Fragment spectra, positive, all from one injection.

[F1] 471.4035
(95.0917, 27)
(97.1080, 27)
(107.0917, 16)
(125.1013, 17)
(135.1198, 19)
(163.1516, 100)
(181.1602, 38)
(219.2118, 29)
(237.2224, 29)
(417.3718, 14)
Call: Likely formula C28H54O5 ([M+H]+, ion C28H55O5+). Some main peaks are unassigned, so the spectrum may be mixed. RT = 473 s

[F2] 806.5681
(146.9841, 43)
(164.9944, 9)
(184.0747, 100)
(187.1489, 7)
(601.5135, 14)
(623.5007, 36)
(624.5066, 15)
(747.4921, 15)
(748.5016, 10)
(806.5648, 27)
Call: Likely formula C46H80NO8P ([M+H]+, ion C46H81NO8P+). RT = 470 s.
Peak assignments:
  146.9841 = C4H4O4P+
  184.0747 = C5H15NO4P+
  187.1489 = C14H19+
  806.5648 = C46H81NO8P+ (precursor)

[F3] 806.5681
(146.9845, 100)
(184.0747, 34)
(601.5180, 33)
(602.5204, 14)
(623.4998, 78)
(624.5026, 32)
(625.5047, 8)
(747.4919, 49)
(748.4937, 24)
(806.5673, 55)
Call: Tentative composition C44H82NNaO8P+. RT = 462 s.
Peak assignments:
  146.9845 = C4H4O4P+
  806.5673 = C44H82NNaO8P+ (precursor)

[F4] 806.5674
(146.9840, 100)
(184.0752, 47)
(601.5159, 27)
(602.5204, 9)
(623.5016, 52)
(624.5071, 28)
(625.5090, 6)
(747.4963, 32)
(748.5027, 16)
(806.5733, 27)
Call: Likely formula C46H80NO8P ([M+H]+, ion C46H81NO8P+). RT = 463 s.
Peak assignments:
  146.9840 = C4H4O4P+
  184.0752 = C5H15NO4P+
  747.4963 = C43H72O8P+ (loss of C3H9N)
  748.5027 = C43H73O8P+•
  806.5733 = C46H81NO8P+ (precursor)

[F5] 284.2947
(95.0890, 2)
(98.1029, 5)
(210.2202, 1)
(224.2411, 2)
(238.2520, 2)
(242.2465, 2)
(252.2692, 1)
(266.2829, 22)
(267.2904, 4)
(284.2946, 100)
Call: Ion formula C18H38NO+; adduct and structure open. This scan alone may not settle the call. RT = 510 s

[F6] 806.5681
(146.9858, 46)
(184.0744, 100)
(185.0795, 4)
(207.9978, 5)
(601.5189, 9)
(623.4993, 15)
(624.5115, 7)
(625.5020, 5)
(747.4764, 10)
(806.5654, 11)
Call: Likely formula C46H80NO8P ([M+H]+, ion C46H81NO8P+). RT = 453 s.
Peak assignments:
  146.9858 = C4H4O4P+
  184.0744 = C5H15NO4P+
  601.5189 = C39H69O4+
  806.5654 = C46H81NO8P+ (precursor)

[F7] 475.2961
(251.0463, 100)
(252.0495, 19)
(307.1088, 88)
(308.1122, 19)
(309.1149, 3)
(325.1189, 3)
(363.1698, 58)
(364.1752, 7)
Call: Ion formula C28H44O4P+; adduct and structure open. This scan alone may not settle the call. RT = 423 s

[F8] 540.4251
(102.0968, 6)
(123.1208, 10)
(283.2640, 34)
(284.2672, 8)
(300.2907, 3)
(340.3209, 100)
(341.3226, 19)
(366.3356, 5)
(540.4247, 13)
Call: Likely formula C31H57NO6 ([M+H]+, ion C31H58NO6+). RT = 409 s.
Peak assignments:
  283.2640 = C18H35O2+
  340.3209 = C21H42NO2+
  540.4247 = C31H58NO6+ (precursor)
Structure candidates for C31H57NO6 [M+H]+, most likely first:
  CCCCCCCCCCCCCCCC(=O)OCCN1C(C)(C)CC(OC(=O)CCC(=O)O)CC1(C)C (in silico) (0.23)
  none of these (0.77)

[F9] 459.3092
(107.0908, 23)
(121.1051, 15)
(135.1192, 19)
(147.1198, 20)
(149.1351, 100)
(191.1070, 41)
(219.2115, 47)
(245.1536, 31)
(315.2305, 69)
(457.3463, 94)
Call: Ion formula C28H43O5+; adduct and structure open. This scan alone may not settle the call. Some main peaks are unassigned, so the spectrum may be mixed. RT = 440 s

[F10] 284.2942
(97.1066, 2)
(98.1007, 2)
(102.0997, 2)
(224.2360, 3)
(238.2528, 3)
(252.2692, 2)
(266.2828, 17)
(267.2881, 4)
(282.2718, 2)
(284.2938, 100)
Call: Losses from the precursor: CH4O to 252.2692. Formula: undetermined. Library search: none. RT = 507 s

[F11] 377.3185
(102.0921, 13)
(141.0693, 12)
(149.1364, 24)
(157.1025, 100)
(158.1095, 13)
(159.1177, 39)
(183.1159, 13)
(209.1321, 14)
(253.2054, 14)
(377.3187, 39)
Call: Tentative composition C28H41+. RT = 433 s.
Peak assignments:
  157.1025 = C12H13+
  158.1095 = C12H14+•
  159.1177 = C12H15+
  209.1321 = C16H17+
Structure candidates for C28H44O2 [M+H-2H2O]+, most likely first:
  1alpha-hydroxyvitamin D2, C=C1C(=CC=C2CCCC3(C)C2CCC3C(C)C=CC(C)C(C)C)CC(O)CC1O (0.21)
  none of these (0.79)

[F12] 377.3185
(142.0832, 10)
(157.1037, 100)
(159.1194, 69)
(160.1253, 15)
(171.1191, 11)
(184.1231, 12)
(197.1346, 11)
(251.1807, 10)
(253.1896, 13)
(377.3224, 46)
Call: Ion formula C28H41+; adduct and structure open. This scan alone may not settle the call. Some main peaks are unassigned, so the spectrum may be mixed. RT = 490 s

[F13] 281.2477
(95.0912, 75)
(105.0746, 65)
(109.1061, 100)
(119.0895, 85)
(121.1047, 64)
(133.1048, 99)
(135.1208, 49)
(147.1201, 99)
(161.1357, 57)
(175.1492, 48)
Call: Ion formula C18H33O2+; adduct and structure open. This scan alone may not settle the call. Some main peaks are unassigned, so the spectrum may be mixed. RT = 445 s

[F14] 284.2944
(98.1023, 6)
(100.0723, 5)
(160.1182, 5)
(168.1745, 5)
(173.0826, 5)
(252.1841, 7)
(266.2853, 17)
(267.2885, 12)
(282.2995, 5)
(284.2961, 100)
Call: Likely formula C18H37NO ([M+H]+, ion C18H38NO+). RT = 509 s

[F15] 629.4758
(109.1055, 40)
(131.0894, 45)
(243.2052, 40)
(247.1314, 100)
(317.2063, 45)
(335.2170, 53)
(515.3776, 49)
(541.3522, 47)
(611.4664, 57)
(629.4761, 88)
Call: Tentative composition C39H65O6+. RT = 482 s

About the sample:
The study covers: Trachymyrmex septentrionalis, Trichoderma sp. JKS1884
Acquired on: maXis
Material: fungus garden
Treatment: PBS control
Time: day 4
Extract: dichloromethane:methanol 2:1
Dataset: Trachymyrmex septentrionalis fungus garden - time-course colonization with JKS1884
